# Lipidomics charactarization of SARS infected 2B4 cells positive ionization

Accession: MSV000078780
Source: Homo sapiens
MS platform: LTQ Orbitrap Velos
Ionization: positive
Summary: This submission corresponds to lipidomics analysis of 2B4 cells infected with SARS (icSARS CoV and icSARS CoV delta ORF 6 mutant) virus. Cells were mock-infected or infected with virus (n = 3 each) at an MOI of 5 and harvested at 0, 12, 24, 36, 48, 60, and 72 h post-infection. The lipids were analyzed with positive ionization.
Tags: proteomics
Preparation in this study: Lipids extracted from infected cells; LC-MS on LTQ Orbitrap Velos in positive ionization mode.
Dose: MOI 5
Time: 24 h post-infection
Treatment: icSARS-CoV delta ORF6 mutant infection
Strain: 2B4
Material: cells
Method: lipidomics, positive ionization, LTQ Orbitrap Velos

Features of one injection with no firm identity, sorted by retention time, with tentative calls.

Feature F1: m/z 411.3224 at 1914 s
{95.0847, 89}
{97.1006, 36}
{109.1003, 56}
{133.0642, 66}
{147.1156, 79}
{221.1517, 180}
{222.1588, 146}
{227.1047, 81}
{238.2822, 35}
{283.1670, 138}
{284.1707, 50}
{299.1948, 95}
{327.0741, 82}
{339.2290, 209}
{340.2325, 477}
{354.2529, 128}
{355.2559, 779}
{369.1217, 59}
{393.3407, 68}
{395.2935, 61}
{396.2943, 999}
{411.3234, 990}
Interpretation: Tentative composition C28H43O2+.

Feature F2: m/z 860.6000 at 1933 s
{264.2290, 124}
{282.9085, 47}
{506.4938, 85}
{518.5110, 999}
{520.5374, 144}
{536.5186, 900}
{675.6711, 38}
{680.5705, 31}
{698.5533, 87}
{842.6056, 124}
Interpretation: Ion formula C46H86NO13+; adduct and structure open. This scan alone may not settle the call.

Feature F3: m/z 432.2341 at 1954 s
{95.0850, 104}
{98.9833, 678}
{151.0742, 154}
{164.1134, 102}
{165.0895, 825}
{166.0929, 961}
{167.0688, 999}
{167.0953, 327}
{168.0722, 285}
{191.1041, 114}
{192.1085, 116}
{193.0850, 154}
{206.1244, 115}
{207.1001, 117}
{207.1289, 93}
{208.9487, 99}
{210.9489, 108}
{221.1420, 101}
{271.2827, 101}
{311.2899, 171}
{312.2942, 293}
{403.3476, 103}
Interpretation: Tentative composition C24H34NO6+.

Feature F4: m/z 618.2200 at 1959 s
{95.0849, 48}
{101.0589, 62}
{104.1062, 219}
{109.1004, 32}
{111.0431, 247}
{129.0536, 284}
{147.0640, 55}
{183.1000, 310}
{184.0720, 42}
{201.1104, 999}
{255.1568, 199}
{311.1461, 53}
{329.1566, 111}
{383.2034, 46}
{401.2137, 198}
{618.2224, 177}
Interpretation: Small ions: 147.0640 C6H11O4+, 129.0536 C6H9O3+, 111.0431 C6H7O2+, 104.1062 C5H14NO+, 101.0589 C5H9O2+. Possible markers: 104.1062 (choline). Tentative formulas, best first: C23H40NO18+, score 0.43.

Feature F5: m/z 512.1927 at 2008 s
{126.0540, 143} <C6H8NO2+>
{138.0537, 743} <C7H8NO2+>
{144.0643, 79} <C6H10NO3+>
{168.0641, 399} <C8H10NO3+>
{186.0745, 425} <C8H12NO4+>
{204.0850, 999} <C8H14NO5+>
{366.1362, 63} <C14H24NO10+ loss of C6H10O4>
Interpretation: Tentatively globo-H, CC(=O)NC1C(O)OC(CO)C(O)C1OC1OC(CO)C(O)C(O)C1OC1OC(C)C(O)C(O)C1O or a related isomer (C20H35NO15, [M+H-H2O]+).
Candidates for C20H35NO15 [M+H-H2O]+, with the chance of each: 0.27 globo-H, CC(=O)NC1C(O)OC(CO)C(O)C1OC1OC(CO)C(O)C(O)C1OC1OC(C)C(O)C(O)C1O | 0.08 Glycan Le-X Trisaccharide, CC(=O)NC1C(O)OC(CO)C(OC2OC(CO)C(O)C(O)C2O)C1OC1OC(C)C(O)C(O)C1O | 0.06 Glycan Le-A Trisaccharide, CC(=O)NC1C(O)OC(CO)C(OC2OC(C)C(O)C(O)C2O)C1OC1OC(CO)C(O)C(O)C1O | 0.59 other

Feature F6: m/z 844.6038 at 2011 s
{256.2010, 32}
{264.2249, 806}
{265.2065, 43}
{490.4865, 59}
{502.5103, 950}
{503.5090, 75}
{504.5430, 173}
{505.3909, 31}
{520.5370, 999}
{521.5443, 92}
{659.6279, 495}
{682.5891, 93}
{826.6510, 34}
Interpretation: Tentative composition C46H86NO12+. This scan alone may not settle the call.

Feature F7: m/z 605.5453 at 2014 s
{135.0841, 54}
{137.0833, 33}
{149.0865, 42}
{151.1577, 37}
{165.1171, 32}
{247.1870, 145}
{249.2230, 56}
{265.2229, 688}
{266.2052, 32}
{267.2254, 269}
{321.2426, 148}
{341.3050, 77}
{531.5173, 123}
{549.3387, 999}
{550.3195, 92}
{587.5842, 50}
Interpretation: Ion formula C39H73O4+; adduct and structure open. This scan alone may not settle the call.

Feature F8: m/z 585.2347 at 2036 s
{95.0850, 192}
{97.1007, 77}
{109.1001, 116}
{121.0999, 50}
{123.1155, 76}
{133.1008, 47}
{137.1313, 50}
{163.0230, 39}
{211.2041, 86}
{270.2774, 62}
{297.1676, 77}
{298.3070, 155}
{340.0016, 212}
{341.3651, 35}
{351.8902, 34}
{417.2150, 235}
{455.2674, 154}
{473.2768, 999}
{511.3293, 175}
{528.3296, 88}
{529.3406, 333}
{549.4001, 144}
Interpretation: Small ions: 123.1155 C9H15+, 121.0999 C9H13+, 109.1001 C8H13+, 97.1007 C7H13+, 95.0850 C7H11+.

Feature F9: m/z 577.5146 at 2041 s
{93.0694, 63} <C7H9+>
{95.0848, 668} <C7H11+>
{97.1004, 292} <C7H13+>
{107.0845, 58} <C8H11+>
{109.1002, 483} <C8H13+>
{111.1160, 146} <C8H15+>
{121.1002, 243} <C9H13+>
{123.1159, 246} <C9H15+>
{135.1156, 220} <C10H15+>
{137.1313, 111} <C10H17+>
{149.1312, 114} <C11H17+>
{151.1465, 67} <C11H19+>
{163.1464, 63} <C12H19+>
{165.1629, 48} <C12H21+>
{221.2249, 34} <C16H29+>
{239.2347, 124} <C16H31O+>
{247.2401, 94} <C18H31+>
{265.2505, 233} <C18H33O+>
{409.1883, 67}
{465.2511, 586}
{521.3141, 126}
{577.5139, 999} <precursor>
Interpretation: C37H69O4+; most likely C37H70O5 as [M+H-H2O]+. No structure assigned.

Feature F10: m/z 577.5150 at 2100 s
{93.0692, 114} <C7H9+>
{95.0848, 900} <C7H11+>
{97.1005, 373} <C7H13+>
{107.0846, 110} <C8H11+>
{109.1003, 491} <C8H13+>
{111.1160, 119} <C8H15+>
{121.1002, 326} <C9H13+>
{123.1159, 220} <C9H15+>
{135.1156, 254} <C10H15+>
{137.1313, 70} <C10H17+>
{149.1312, 101} <C11H17+>
{151.1468, 45} <C11H19+>
{163.1465, 44} <C12H19+>
{219.1723, 481} <C15H23O+>
{220.1758, 171}
{247.2395, 32}
{265.2511, 39}
{298.3080, 999}
{299.3112, 466}
{316.3191, 34}
{409.1887, 87}
{465.2511, 218}
Interpretation: Tentative composition C37H69O4+.

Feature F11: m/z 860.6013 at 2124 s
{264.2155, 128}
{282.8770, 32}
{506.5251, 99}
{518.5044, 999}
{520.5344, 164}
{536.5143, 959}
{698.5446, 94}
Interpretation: Ion formula C46H86NO13+; adduct and structure open. This scan alone may not settle the call.

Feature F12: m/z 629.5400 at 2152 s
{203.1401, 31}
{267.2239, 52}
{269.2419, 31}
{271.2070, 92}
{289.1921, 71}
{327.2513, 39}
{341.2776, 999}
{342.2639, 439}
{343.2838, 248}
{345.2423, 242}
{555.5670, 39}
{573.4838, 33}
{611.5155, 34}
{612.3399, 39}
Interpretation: Tentative formulas, best first: C36H73N2O6+, score 0.41.

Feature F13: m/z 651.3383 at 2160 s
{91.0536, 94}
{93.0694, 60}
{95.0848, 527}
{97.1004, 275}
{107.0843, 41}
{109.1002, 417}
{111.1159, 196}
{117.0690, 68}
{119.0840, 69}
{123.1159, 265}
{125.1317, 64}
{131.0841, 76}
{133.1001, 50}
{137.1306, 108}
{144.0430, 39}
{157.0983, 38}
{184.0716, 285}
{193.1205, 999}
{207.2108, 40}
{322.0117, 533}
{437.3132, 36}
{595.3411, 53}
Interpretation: Small ions: 133.1001 C10H13+, 131.0841 C10H11+, 125.1317 C9H17+, 123.1159 C9H15+, 117.0690 C9H9+, 111.1159 C8H15+, 109.1002 C8H13+, 97.1004 C7H13+, 95.0848 C7H11+, 93.0694 C7H9+, 91.0536 C7H7+. Tentative formulas, best first: C30H56N2O9PS+, score 0.19.

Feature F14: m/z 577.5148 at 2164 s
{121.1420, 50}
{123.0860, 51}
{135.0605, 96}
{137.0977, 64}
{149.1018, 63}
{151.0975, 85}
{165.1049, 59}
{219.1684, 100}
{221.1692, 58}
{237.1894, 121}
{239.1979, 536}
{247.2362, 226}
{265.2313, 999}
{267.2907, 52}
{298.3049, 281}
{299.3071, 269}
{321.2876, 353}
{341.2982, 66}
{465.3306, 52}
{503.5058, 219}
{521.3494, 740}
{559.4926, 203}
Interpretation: Tentative composition C37H69O4+. This scan alone may not settle the call.

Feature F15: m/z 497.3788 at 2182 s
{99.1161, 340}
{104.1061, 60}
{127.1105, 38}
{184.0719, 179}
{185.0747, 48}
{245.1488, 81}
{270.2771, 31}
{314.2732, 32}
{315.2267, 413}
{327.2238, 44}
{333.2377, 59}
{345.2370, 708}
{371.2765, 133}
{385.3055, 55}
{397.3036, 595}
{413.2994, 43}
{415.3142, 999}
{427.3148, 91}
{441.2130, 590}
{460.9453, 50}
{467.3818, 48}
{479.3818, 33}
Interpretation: Small ions: 104.1061 C5H14NO+, 99.1161 C7H15+.

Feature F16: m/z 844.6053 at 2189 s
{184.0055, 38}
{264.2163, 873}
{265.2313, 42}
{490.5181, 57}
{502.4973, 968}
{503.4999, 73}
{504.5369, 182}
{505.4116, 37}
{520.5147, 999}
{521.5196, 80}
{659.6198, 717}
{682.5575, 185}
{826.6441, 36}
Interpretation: Ion formula C46H86NO12+; adduct and structure open. This scan alone may not settle the call.

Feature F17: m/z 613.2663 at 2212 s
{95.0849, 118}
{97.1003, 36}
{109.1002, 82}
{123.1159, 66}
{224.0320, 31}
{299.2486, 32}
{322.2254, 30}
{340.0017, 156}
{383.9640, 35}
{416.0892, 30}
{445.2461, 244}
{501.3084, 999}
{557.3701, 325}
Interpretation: Small ions: 123.1159 C9H15+, 109.1002 C8H13+, 95.0849 C7H11+.

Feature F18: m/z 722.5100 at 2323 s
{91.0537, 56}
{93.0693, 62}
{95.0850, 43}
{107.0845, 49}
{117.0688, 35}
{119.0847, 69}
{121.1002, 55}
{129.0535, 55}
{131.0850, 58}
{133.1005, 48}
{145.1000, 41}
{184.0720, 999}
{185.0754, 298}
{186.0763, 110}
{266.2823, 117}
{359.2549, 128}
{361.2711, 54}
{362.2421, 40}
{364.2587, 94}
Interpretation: Small ions: 129.0535 C6H9O3+, 121.1002 C9H13+, 119.0847 C9H11+, 93.0693 C7H9+, 91.0537 C7H7+.

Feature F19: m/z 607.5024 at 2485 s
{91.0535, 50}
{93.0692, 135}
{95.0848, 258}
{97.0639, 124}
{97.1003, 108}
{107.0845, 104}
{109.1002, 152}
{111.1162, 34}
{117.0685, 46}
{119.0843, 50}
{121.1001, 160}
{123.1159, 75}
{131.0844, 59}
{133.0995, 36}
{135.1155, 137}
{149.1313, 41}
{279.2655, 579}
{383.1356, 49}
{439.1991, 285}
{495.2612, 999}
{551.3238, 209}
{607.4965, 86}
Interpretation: Small ions: 135.1155 C10H15+, 131.0844 C10H11+, 123.1159 C9H15+, 121.1001 C9H13+, 119.0843 C9H11+, 109.1002 C8H13+, 107.0845 C8H11+, 97.1003 C7H13+, 97.0639 C6H9O+, 95.0848 C7H11+, 93.0692 C7H9+, 91.0535 C7H7+.

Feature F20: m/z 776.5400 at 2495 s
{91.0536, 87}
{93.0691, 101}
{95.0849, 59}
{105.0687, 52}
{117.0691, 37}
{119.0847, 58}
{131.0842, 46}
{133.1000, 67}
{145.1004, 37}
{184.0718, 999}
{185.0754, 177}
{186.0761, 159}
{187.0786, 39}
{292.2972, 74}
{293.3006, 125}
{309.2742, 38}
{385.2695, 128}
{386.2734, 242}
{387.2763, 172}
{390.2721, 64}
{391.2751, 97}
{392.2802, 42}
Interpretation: Small ions: 133.1000 C10H13+, 119.0847 C9H11+, 105.0687 C8H9+, 95.0849 C7H11+, 93.0691 C7H9+, 91.0536 C7H7+.

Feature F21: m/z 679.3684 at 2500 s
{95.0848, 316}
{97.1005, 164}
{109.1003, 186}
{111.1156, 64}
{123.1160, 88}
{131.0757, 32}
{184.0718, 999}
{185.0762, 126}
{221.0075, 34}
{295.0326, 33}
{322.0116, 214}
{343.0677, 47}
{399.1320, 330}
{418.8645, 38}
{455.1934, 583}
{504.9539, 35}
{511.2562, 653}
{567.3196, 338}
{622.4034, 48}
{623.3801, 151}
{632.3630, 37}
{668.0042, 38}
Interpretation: Small ions: 123.1160 C9H15+, 111.1156 C8H15+, 109.1003 C8H13+, 97.1005 C7H13+, 95.0848 C7H11+.

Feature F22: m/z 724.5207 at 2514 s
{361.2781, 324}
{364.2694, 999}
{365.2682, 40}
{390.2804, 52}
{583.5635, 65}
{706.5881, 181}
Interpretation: Tentative composition C41H75NO7P+.
